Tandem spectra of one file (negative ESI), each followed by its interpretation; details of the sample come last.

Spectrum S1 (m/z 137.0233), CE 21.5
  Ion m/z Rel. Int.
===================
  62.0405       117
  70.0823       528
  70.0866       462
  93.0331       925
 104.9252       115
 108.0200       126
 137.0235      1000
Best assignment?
Mass differences fit CO2 to 93.0331. No formula scored well. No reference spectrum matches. The spectrum may be mixed. It comes off at 0.8 min.

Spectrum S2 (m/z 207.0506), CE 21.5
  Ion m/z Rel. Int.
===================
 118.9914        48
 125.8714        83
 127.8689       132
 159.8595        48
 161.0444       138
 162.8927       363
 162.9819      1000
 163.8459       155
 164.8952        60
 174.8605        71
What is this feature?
Reads as inorganic or metal-containing ion. The spectrum may be mixed. It comes off at 0.8 min.

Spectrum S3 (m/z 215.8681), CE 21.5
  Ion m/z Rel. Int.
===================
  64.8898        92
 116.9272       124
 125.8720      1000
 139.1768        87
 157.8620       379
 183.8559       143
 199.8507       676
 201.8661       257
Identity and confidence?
Reads as inorganic or metal-containing ion. The spectrum may be mixed. It comes off at 0.8 min.

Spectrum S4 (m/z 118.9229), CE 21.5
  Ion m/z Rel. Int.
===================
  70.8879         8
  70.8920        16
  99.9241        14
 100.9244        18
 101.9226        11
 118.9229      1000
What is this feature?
Reads as inorganic or metal-containing ion. It comes off at 0.8 min.

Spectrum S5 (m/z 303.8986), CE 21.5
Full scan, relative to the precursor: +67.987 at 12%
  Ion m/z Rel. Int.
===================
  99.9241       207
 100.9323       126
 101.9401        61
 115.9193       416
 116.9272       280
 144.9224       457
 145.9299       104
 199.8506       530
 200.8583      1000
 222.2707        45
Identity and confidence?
Reads as inorganic or metal-containing ion. It comes off at 0.8 min.

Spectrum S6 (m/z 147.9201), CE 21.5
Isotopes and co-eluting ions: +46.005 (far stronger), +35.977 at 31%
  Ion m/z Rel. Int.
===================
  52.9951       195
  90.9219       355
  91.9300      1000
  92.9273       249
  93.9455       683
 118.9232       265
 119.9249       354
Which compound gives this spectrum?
Reads as inorganic or metal-containing ion. It comes off at 0.8 min.

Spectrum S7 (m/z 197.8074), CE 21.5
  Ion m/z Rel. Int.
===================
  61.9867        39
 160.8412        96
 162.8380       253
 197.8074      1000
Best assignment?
Reads as inorganic or metal-containing ion. A better scan would help confirm this. It comes off at 0.8 min.

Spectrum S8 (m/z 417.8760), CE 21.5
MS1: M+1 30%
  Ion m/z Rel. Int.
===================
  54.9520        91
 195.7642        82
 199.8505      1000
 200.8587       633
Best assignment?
Reads as inorganic or metal-containing ion. It comes off at 0.8 min.

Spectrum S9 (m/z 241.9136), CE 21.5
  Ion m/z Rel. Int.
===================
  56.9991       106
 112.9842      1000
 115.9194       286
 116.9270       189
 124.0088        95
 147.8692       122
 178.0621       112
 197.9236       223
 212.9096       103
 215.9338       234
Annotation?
Reads as inorganic or metal-containing ion. It comes off at 0.8 min.

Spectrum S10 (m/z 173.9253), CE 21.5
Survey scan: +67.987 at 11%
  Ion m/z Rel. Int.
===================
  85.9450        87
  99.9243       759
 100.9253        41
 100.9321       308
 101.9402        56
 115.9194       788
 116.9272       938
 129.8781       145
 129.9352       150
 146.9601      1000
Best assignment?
Reads as inorganic or metal-containing ion. It comes off at 0.8 min.

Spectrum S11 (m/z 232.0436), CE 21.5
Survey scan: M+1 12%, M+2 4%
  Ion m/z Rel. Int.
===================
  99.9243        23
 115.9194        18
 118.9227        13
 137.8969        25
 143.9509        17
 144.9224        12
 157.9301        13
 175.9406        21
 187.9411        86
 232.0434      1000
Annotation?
Reads as inorganic or metal-containing ion. It comes off at 0.8 min.

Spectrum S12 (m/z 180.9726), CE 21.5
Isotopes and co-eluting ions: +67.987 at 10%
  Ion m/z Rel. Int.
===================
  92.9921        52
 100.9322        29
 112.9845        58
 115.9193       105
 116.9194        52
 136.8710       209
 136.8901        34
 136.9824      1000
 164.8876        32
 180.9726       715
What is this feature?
Reads as inorganic or metal-containing ion. It comes off at 0.8 min.

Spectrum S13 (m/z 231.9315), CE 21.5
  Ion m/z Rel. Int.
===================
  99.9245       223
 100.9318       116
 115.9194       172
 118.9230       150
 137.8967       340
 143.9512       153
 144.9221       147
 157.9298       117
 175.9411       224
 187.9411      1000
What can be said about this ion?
Reads as inorganic or metal-containing ion. The spectrum may be mixed. It comes off at 0.8 min.

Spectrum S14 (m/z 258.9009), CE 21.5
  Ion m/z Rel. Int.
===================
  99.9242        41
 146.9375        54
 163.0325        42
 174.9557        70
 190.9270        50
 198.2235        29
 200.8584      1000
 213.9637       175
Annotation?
Reads as inorganic or metal-containing ion. A better scan would help confirm this. It comes off at 0.8 min.

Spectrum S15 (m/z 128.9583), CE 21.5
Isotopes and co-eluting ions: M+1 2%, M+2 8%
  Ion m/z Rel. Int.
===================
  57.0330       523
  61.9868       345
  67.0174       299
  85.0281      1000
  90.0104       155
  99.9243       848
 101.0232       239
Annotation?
Reads as inorganic or metal-containing ion. A better scan would help confirm this. It comes off at 0.8 min.

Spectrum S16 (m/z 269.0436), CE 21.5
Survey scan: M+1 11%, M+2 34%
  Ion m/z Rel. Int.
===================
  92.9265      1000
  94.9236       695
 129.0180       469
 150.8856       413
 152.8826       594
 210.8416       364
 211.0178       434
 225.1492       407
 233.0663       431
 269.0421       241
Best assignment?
Tentative composition C9H14ClO7-. This ion alone may not settle the call. Much of the strong signal is not assigned to this ion. It comes off at 0.9 min.

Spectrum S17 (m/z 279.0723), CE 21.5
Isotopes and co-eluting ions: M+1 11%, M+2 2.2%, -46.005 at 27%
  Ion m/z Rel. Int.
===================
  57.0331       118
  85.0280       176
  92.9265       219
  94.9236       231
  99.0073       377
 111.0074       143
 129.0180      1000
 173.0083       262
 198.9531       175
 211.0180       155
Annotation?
Tentative composition C10H15O9-. It comes off at 0.9 min.

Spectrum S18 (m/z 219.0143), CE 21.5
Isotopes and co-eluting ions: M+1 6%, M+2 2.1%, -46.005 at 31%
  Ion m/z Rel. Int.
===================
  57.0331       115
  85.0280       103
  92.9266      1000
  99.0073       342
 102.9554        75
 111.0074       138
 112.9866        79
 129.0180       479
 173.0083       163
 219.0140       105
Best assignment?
Tentative composition C7H7O8-. This ion alone may not settle the call. It comes off at 0.9 min.

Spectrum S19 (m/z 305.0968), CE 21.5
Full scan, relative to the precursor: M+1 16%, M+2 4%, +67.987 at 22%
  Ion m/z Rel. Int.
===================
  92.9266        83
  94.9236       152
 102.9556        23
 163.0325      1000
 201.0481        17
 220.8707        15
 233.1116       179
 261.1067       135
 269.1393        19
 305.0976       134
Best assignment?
Tentative composition C15H17N2O3S-. It comes off at 0.9 min.
Annotated peaks: 163.0325 = C8H7N2S- | 233.1116 = C13H17N2S- | 261.1067 = C14H17N2OS- | 305.0976 = precursor
Chance of each structure for C15H18N2O3S [M-H]-: Cc1cc(C)c(C#N)c(SCC(=O)CC(=O)OC(C)C)n1: 0.13 | something else: 0.87

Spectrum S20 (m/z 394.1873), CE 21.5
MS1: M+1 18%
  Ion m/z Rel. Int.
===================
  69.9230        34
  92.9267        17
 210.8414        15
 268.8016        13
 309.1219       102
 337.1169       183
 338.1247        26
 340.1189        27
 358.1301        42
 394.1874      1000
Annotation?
Mass differences fit C4H8 to 338.1247. Tentative formulas, best first: C20H28NO7-, score 0.65. If right, neutral C20H29NO7, [M-H]-. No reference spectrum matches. It comes off at 0.9 min.

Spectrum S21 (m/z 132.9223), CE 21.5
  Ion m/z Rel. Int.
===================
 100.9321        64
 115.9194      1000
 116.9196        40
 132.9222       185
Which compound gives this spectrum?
Reads as inorganic or metal-containing ion. A better scan would help confirm this. It comes off at 0.9 min.

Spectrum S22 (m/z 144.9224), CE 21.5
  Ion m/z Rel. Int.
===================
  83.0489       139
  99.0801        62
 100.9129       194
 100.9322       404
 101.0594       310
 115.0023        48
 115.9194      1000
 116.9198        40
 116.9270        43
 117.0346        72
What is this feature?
Reads as inorganic or metal-containing ion. The spectrum may be mixed. It comes off at 0.9 min.

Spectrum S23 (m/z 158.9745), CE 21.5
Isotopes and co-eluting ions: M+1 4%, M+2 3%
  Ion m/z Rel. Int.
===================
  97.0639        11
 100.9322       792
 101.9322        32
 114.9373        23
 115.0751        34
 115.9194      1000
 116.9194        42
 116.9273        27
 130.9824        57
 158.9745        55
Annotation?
Reads as inorganic or metal-containing ion. It comes off at 1.0 min.

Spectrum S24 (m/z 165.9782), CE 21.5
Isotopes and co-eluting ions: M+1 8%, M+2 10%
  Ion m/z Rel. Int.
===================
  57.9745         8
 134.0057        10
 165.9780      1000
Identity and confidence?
Reads as inorganic or metal-containing ion. A better scan would help confirm this. It comes off at 1.0 min.

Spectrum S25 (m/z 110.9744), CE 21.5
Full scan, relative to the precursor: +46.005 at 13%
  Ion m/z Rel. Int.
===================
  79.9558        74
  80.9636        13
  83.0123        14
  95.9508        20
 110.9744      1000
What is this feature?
Reads as inorganic or metal-containing ion. It comes off at 1.0 min.

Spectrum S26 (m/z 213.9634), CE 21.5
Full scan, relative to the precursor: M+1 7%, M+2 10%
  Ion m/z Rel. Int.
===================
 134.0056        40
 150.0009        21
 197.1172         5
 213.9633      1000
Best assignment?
The ion is C7H4NO3S2-. A better scan would help confirm this. It comes off at 1.0 min.

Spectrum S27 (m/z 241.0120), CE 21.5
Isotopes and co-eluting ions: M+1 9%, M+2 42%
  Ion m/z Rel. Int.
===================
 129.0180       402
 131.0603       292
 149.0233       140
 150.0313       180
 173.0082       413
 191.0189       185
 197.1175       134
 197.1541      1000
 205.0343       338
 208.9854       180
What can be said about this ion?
Mass differences fit CH4O to 208.9854, HCl to 205.0343. No formula scored well. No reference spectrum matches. It comes off at 1.0 min.

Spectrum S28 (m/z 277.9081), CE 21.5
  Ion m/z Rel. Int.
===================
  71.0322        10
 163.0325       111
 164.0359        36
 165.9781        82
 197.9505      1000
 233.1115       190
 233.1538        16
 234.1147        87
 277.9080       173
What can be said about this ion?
Reads as inorganic or metal-containing ion. It comes off at 1.1 min.

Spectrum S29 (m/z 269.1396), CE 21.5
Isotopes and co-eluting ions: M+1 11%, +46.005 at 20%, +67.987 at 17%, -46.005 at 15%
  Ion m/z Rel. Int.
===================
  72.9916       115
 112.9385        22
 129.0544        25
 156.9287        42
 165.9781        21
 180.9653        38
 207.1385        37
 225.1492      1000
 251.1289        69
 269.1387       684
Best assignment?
The ion is C14H21O5-. A better scan would help confirm this. It comes off at 1.1 min.
Annotated peaks: 225.1492 = C13H21O3- | 251.1289 = C14H19O4- | 269.1387 = precursor

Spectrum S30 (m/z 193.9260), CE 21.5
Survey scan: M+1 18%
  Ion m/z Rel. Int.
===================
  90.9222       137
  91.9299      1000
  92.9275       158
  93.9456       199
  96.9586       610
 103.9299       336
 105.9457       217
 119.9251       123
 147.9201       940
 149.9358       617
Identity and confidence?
Reads as inorganic or metal-containing ion. It comes off at 1.1 min.

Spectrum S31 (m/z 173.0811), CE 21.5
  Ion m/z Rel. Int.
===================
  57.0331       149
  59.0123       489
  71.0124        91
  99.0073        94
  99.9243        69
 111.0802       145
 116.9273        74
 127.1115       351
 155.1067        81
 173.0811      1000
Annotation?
No formula scored well. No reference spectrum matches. The spectrum may be mixed. It comes off at 1.1 min.

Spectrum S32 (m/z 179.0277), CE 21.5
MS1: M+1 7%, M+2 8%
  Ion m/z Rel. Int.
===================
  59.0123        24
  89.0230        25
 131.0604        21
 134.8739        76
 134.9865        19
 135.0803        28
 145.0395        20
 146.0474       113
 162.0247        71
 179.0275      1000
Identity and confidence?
Mass differences fit H2S to 145.0395. No formula scored well. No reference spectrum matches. It comes off at 1.1 min.

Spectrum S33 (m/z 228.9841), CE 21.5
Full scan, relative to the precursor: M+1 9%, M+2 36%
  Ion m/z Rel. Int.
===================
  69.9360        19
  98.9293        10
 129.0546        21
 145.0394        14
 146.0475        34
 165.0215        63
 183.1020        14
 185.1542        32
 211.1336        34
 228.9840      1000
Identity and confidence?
Reads as inorganic or metal-containing ion. A better scan would help confirm this. It comes off at 1.1 min.

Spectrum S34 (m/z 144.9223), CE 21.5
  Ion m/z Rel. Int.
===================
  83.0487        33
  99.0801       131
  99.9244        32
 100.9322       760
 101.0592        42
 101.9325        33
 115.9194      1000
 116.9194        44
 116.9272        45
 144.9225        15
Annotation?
Reads as inorganic or metal-containing ion. It comes off at 1.1 min.

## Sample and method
Source: Solanum lycopersicum
Acquired on: Thermo Q Exactive Plus Orbitrap
Extract: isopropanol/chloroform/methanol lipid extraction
Method: C30 reversed phase, negative mode
Treatment: control (no waterlogging)
Material: roots
Strain: Moneymaker
Data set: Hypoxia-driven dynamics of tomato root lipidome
